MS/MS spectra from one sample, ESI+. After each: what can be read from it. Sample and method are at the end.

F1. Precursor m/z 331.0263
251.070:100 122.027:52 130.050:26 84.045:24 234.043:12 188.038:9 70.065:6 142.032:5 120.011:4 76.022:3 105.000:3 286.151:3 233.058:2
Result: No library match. Candidate ion formulas, none certain: C8H15N2O8S2+, score 0.28; C11H12ClN4O4S+, score 0.19. Mass differences fit SO3 to 251.070. Low-mass fragments fit 130.050 C5H8NO3+, 84.045 C4H6NO+, 70.065 C4H8N+. Commonly read as 84.045 (glutamate or glutamine fragment), though other structures fit. RT = 9.1 min Energy setting: 30.

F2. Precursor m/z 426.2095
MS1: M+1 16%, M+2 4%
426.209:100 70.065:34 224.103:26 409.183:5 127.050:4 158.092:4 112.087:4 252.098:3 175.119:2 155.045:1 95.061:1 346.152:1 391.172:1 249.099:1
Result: Peaks explained: 409.183 C17H25N6O6+, 224.103 C10H14N3O3+, 70.065 C4H8N+. C17H28N7O6+; most likely C17H27N7O6 as [M+H]+. No structure assigned. Confidence 0.84. RT = 8.7 min Energy setting: 30.

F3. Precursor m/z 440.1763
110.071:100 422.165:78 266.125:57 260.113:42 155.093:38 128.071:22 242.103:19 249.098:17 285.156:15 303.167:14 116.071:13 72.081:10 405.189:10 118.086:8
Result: Fragment formulas: 422.165 C17H28NO11+, 260.113 C11H18NO6+, 242.103 C11H16NO5+, 128.071 C6H10NO2+. C17H30NO12+; most likely C17H29NO12 as [M+H]+. No structure assigned. The spectrum may be mixed. RT = 9.1 min Energy setting: 30.

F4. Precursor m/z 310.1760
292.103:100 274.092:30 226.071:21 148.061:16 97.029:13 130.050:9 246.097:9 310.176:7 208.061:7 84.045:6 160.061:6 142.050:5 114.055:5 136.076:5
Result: Fragments: 208.061 C10H10NO4+, 148.061 C5H10NO4+, 130.050 C5H8NO3+, 97.029 C5H5O2+. The ion is C15H24N3O4+. Much of the strong signal is not assigned to this ion. The spectrum may be mixed. RT = 8.9 min Energy setting: 30.

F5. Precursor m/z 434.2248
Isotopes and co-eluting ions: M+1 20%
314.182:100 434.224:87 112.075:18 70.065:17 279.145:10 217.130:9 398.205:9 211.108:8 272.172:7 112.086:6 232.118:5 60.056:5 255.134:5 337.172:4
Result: Main product ions: 112.075 C6H10NO+, 70.065 C4H8N+. Tentative composition C17H32N5O8+. Confidence 0.69. RT = 8.9 min Energy setting: 30.

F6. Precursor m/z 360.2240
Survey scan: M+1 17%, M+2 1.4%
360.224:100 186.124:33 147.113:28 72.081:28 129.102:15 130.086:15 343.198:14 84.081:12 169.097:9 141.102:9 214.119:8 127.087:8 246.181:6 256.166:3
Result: Peaks explained: 186.124 C8H16N3O2+, 147.113 C6H15N2O2+, 129.102 C6H13N2O+, 72.081 C4H10N+. [M+H]+ of C15H29N5O5; a weak lead is Asn-Val-Lys, CC(C)C(NC(=O)C(N)CC(N)=O)C(=O)NC(CCCCN)C(=O)O or something close to it. Confidence 0.53. RT = 9.3 min Energy setting: 30.
Ranked candidates for C15H29N5O5 [M+H]+: Asn-Val-Lys, CC(C)C(NC(=O)C(N)CC(N)=O)C(=O)NC(CCCCN)C(=O)O (0.53); something else (0.47)

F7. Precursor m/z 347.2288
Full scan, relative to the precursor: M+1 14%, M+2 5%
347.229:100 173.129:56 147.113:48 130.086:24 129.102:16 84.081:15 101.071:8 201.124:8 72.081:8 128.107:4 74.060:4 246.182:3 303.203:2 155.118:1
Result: Peaks explained: 173.129 C8H17N2O2+, 147.113 C6H15N2O2+, 130.086 C6H12NO2+. [M+H]+ of C15H30N4O5; a weak lead is isoleucylseryllysine, CCC(C)C(N)C(=O)NC(CO)C(=O)NC(CCCCN)C(=O)O or something close to it. Class: Polypeptides. Confidence 0.52. RT = 9.1 min Energy setting: 30.

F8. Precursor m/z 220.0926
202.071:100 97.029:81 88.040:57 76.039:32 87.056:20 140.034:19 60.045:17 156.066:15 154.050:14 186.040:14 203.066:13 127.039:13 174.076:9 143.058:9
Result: C7H14N3O5+; most likely C7H13N3O5 as [M+H]+. No structure assigned. This scan alone may not settle the call. Confidence 0.93. The spectrum may be mixed. RT = 9.1 min Energy setting: 30.

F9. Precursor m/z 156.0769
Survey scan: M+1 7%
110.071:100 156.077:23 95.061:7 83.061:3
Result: Likely histidine, NC(Cc1c[nH]cn1)C(=O)O or a close isomer (C6H9N3O2, [M+H]+). Confidence 0.78. RT = 9.1 min Energy setting: 30.
Ranked candidates for C6H9N3O2 [M+H]+: histidine, NC(Cc1c[nH]cn1)C(=O)O (0.45); something else (0.55)

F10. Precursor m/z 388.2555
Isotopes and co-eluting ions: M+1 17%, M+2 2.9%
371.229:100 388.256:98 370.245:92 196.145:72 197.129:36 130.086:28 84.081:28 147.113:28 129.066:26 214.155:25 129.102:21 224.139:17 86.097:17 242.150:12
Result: C17H34N5O5+; most likely C17H33N5O5 as [M+H]+. No structure assigned. Confidence 1.00. RT = 8.9 min Energy setting: 30.
Ranked candidates for C17H33N5O5 [M+H]+: glutaminylleucyllysine, CC(C)CC(NC(=O)C(N)CCC(N)=O)C(=O)NC(CCCCN)C(=O)O (0.21); glutaminylisoleucyllysine, CCC(C)C(NC(=O)C(N)CCC(N)=O)C(=O)NC(CCCCN)C(=O)O (0.16); something else (0.63)

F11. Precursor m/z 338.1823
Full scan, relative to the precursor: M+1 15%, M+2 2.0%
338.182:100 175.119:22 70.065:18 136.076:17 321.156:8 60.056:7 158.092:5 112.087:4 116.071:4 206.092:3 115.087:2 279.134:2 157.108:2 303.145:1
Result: Fragments: 321.156 C15H21N4O4+, 175.119 C6H15N4O2+, 158.092 C6H12N3O2+, 136.076 C8H10NO+, 112.087 C5H10N3+, 70.065 C4H8N+. Likely Kyotorphin, N=C(N)NCCCC(NC(=O)C(N)Cc1ccc(O)cc1)C(=O)O or a close isomer (C15H23N5O4, [M+H]+). Confidence 0.81. RT = 8.7 min Energy setting: 30.
Ranked candidates for C15H23N5O4 [M+H]+: Kyotorphin, N=C(N)NCCCC(NC(=O)C(N)Cc1ccc(O)cc1)C(=O)O (0.81); something else (0.19)

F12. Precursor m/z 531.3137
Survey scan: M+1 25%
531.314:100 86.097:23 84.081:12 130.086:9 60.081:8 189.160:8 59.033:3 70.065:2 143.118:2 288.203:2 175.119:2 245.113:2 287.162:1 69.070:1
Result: Tentative composition C23H43N6O8+. The call may need more than this one scan. Confidence 0.65. RT = 8.9 min Energy setting: 30.

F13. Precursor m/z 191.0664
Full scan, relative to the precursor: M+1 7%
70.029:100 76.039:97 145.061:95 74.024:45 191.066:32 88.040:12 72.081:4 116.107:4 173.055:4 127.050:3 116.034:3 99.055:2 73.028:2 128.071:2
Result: Fragments: 145.061 C5H9N2O3+, 76.039 C2H6NO2+, 70.029 C3H4NO+. Tentatively H-ASP(GLY-OH)-OH, NC(CC(=O)NCC(=O)O)C(=O)O (C6H10N2O5, [M+H]+). Confidence 0.56. RT = 9.1 min Energy setting: 30.
Ranked candidates for C6H10N2O5 [M+H]+: H-ASP(GLY-OH)-OH, NC(CC(=O)NCC(=O)O)C(=O)O (0.56); NC(CC(=O)O)C(=O)NCC(=O)O (0.08); something else (0.36)

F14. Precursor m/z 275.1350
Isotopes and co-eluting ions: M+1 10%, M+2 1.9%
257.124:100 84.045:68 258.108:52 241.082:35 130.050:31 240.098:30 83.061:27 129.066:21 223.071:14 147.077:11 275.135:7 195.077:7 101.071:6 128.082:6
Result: Fragments: 258.108 C10H16N3O5+, 257.124 C10H17N4O4+, 130.050 C5H8NO3+, 84.045 C4H6NO+. [M+H]+ of C10H18N4O5; a weak lead is H-Gln-Gln-OH, NC(=O)CCC(N)C(=O)NC(CCC(N)=O)C(=O)O or something close to it. Confidence 0.50. RT = 8.9 min Energy setting: 30.
Ranked candidates for C10H18N4O5 [M+H]+: H-Gln-Gln-OH, NC(=O)CCC(N)C(=O)NC(CCC(N)=O)C(=O)O (0.42); something else (0.58)

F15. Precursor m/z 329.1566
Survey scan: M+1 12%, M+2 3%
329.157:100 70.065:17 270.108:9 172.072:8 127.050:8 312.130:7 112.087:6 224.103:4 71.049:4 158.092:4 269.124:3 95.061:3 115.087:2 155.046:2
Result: Peaks explained: 270.108 C11H16N3O5+, 172.072 C6H10N3O3+, 70.065 C4H8N+. Tentative composition C12H21N6O5+. Confidence 0.69. RT = 9.1 min Energy setting: 30.

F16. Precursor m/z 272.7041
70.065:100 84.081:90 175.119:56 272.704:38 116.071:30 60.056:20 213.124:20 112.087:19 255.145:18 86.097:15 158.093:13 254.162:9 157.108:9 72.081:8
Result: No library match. No formula scored well. Low-mass fragments fit 72.081 C4H10N+, 70.065 C4H8N+. Commonly read as 70.065 (proline immonium), though other structures fit. The spectrum may be mixed. RT = 9.2 min Energy setting: 30.

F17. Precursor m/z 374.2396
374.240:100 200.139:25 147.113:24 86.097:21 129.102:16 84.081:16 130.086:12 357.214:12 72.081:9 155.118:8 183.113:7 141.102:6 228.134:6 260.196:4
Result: Fragment formulas: 200.139 C9H18N3O2+, 147.113 C6H15N2O2+, 130.086 C6H12NO2+, 129.102 C6H13N2O+, 86.097 C5H12N+, 84.081 C5H10N+. [M+H]+ of C16H31N5O5; a weak lead is asparagylleucyllysine, CC(C)CC(NC(=O)C(N)CC(N)=O)C(=O)NC(CCCCN)C(=O)O or something close to it. Confidence 0.51. RT = 8.9 min Energy setting: 30.
Ranked candidates for C16H31N5O5 [M+H]+: asparagylleucyllysine, CC(C)CC(NC(=O)C(N)CC(N)=O)C(=O)NC(CCCCN)C(=O)O (0.20); asparagylisoleucyllysine, CCC(C)C(NC(=O)C(N)CC(N)=O)C(=O)NC(CCCCN)C(=O)O (0.07); something else (0.73)

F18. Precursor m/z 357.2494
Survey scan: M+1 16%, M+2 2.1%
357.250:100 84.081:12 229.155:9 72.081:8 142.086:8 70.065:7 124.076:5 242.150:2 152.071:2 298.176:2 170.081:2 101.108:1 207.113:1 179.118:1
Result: Tentative composition C17H33N4O4+. The call may need more than this one scan. Confidence 0.81. RT = 8.7 min Energy setting: 30.

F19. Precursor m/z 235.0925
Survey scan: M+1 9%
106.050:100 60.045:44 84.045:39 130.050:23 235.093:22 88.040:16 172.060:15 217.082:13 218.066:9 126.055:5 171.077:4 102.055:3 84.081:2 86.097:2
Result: Fragments: 106.050 C3H8NO3+, 84.045 C4H6NO+, 60.045 C2H6NO+. [M+H]+ of C8H14N2O6; a weak lead is H-glu-ser-oh, NC(CCC(=O)O)C(=O)NC(CO)C(=O)O or something close to it. Class: Carboxylic acids and derivatives. Confidence 0.67. RT = 9.3 min Energy setting: 30.
Ranked candidates for C8H14N2O6 [M+H]+: H-glu-ser-oh, NC(CCC(=O)O)C(=O)NC(CO)C(=O)O (0.67); NC(CCC(=O)NC(CO)C(=O)O)C(=O)O (0.03); something else (0.30)

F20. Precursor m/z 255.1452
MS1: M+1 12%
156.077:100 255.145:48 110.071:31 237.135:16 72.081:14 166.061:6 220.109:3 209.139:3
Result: [M+H]+ of C11H18N4O3; a weak lead is valylhistidine, CC(C)C(N)C(=O)NC(Cc1cnc[nH]1)C(=O)O or something close to it. Confidence 0.67. RT = 8.8 min Energy setting: 30.
Ranked candidates for C11H18N4O3 [M+H]+: valylhistidine, CC(C)C(N)C(=O)NC(Cc1cnc[nH]1)C(=O)O (0.67); something else (0.33)

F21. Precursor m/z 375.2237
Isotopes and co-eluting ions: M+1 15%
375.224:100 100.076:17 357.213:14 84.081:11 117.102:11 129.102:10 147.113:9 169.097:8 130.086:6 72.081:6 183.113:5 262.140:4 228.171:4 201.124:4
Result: [M+H]+ of C16H30N4O6; a weak lead is glutamylvalyllysine, CC(C)C(NC(=O)C(N)CCC(=O)O)C(=O)NC(CCCCN)C(=O)O or something close to it. Confidence 0.50. RT = 9.1 min Energy setting: 30.

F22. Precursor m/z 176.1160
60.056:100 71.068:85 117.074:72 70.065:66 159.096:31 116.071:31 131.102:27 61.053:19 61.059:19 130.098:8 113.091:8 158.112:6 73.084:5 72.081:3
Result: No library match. No formula scored well. Low-mass fragments fit 130.098 C5H12N3O+, 116.071 C5H10NO2+, 70.065 C4H8N+. Commonly read as 70.065 (proline immonium), though other structures fit. The spectrum may be mixed. RT = 9.2 min Energy setting: 30.

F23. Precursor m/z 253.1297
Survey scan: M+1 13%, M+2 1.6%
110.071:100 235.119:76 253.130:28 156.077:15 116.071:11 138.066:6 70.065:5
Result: Assigned ions: 235.119 C11H15N4O2+, 156.077 C6H10N3O2+, 138.066 C6H8N3O+, 116.071 C5H10NO2+, 110.071 C5H8N3+, 70.065 C4H8N+. [M+H]+ of C11H16N4O3; a weak lead is Histidylproline, NC(Cc1c[nH]cn1)C(=O)N1CCCC1C(=O)O or something close to it. Confidence 0.54. RT = 8.9 min Energy setting: 30.
Ranked candidates for C11H16N4O3 [M+H]+: Histidylproline, NC(Cc1c[nH]cn1)C(=O)N1CCCC1C(=O)O (0.54); Pro-His, O=C(O)C(Cc1cnc[nH]1)NC(=O)C1CCCN1 (0.03); something else (0.43)

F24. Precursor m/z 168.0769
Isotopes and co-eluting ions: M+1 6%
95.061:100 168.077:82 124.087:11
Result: Fragments: 124.087 C6H10N3+, 95.061 C5H7N2+. Likely Spinacine, O=C(O)C1Cc2[nH]cnc2CN1 (C7H9N3O2, [M+H]+). Class: Carboxylic acids and derivatives. Confidence 0.86. RT = 8.6 min Energy setting: 30.
Ranked candidates for C7H9N3O2 [M+H]+: Spinacine, O=C(O)C1Cc2[nH]cnc2CN1 (0.86); something else (0.14)

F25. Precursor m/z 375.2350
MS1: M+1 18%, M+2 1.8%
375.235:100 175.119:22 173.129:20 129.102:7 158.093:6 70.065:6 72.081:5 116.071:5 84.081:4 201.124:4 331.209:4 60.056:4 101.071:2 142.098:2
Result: Main product ions: 175.119 C6H15N4O2+, 173.129 C8H17N2O2+, 129.102 C6H13N2O+. [M+H]+ of C15H30N6O5; a weak lead is threonylvalylarginine, CC(C)C(NC(=O)C(N)C(C)O)C(=O)NC(CCCN=C(N)N)C(=O)O or something close to it. Confidence 0.51. RT = 9.0 min Energy setting: 30.
Ranked candidates for C15H30N6O5 [M+H]+: threonylvalylarginine, CC(C)C(NC(=O)C(N)C(C)O)C(=O)NC(CCCN=C(N)N)C(=O)O (0.39); something else (0.61)

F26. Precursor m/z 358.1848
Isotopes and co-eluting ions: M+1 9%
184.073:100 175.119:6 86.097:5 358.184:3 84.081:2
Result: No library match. No formula scored well. RT = 9.2 min Energy setting: 30.

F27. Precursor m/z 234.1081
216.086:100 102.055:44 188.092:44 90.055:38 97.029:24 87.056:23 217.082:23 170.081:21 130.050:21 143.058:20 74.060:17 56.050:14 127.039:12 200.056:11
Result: Peaks explained: 102.055 C4H8NO2+, 97.029 C5H5O2+, 90.055 C3H8NO2+. C8H16N3O5+; most likely C8H15N3O5 as [M+H]+. No structure assigned. Confidence 0.91. The spectrum may be mixed. RT = 8.6 min Energy setting: 30.
Ranked candidates for C8H15N3O5 [M+H]+: Asn-Thr, CC(O)C(NC(=O)C(N)CC(N)=O)C(=O)O (0.41); something else (0.59)

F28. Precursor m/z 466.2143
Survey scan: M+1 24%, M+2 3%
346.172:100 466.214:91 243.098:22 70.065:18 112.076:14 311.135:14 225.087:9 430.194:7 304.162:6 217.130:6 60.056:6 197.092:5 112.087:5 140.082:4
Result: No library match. No formula scored well. Low-mass fragments fit 112.087 C5H10N3+, 112.076 C6H10NO+, 70.065 C4H8N+. Commonly read as 70.065 (proline immonium), though other structures fit. RT = 9.3 min Energy setting: 30.

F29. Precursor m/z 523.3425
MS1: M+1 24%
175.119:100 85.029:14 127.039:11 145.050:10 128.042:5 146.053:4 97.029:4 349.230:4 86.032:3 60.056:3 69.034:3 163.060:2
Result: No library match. No formula scored well. Low-mass fragments fit 145.050 C6H9O4+, 127.039 C6H7O3+, 85.029 C4H5O2+. RT = 9.2 min Energy setting: 30.

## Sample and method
MS platform: Thermo Q Exactive HF hybrid Orbitrap
Preparation in this study: Intestinal content lysed in acetonitrile/methanol/ammonium bicarbonate, protein precipitated with methanol, MTBE liquid-liquid extraction, hydrophilic phase analysed by HILIC ( XBridge BEH Amide) on Q Exactive HF, positive mode.
Run type: pooled QC
Sample metadata: chromatography: HILIC; XBridge BEH Amide (100 x 2.1mm,2.5um); material: Feces
Dataset: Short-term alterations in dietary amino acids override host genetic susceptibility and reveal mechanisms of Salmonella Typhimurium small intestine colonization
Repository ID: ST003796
